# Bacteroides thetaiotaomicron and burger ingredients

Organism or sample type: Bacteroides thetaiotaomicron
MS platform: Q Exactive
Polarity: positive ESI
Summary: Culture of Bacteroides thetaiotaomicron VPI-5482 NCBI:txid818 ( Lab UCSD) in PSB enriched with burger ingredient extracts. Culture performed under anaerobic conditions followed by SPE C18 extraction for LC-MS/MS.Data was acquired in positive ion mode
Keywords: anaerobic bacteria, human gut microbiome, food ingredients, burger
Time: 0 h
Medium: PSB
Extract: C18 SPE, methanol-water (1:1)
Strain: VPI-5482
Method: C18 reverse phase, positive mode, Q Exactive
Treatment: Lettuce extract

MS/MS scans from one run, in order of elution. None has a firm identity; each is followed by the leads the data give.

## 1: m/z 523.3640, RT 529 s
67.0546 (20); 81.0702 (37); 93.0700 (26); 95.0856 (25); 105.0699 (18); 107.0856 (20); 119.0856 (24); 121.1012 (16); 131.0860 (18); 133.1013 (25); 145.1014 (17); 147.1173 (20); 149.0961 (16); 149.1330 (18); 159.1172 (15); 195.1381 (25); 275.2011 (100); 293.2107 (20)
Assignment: Best ion formula, uncertain: C30H51O7+.
Peaks:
67.0546 = C5H7+
81.0702 = C6H9+
93.0700 = C7H9+
95.0856 = C7H11+
105.0699 = C8H9+
107.0856 = C8H11+
119.0856 = C9H11+
121.1012 = C9H13+
131.0860 = C10H11+
133.1013 = C10H13+
145.1014 = C11H13+
147.1173 = C11H15+
149.0961 = C10H13O+
149.1330 = C11H17+
159.1172 = C12H15+
195.1381 = C12H19O2+
275.2011 = C18H27O2+
293.2107 = C18H29O3+

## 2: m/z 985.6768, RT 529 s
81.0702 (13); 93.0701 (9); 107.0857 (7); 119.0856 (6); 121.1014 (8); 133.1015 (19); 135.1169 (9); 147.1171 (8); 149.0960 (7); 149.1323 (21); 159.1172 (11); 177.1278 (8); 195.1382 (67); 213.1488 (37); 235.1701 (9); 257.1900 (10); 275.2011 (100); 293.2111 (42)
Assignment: By mass alone: 159.1172 C12H15+, 149.1323 C11H17+, 149.0960 C10H13O+, 147.1171 C11H15+, 135.1169 C10H15+, 133.1015 C10H13+, 121.1014 C9H13+, 119.0856 C9H11+, 107.0857 C8H11+, 93.0701 C7H9+, 81.0702 C6H9+. Formula: undetermined. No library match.

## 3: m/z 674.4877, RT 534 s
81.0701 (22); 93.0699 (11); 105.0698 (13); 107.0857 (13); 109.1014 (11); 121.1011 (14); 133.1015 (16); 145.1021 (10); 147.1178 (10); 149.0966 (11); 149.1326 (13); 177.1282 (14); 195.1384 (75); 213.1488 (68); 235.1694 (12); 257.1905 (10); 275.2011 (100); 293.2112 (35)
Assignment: Best ion formula, uncertain: C36H68NO10+. This ion alone may not settle the call.
Peaks:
81.0701 = C6H9+
93.0699 = C7H9+
105.0698 = C8H9+
107.0857 = C8H11+
109.1014 = C8H13+
121.1011 = C9H13+
133.1015 = C10H13+
145.1021 = C11H13+
147.1178 = C11H15+
149.0966 = C10H13O+
149.1326 = C11H17+
177.1282 = C12H17O+
195.1384 = C12H19O2+
213.1488 = C12H21O3+
235.1694 = C15H23O2+
257.1905 = C18H25O+
275.2011 = C18H27O2+
293.2112 = C18H29O3+
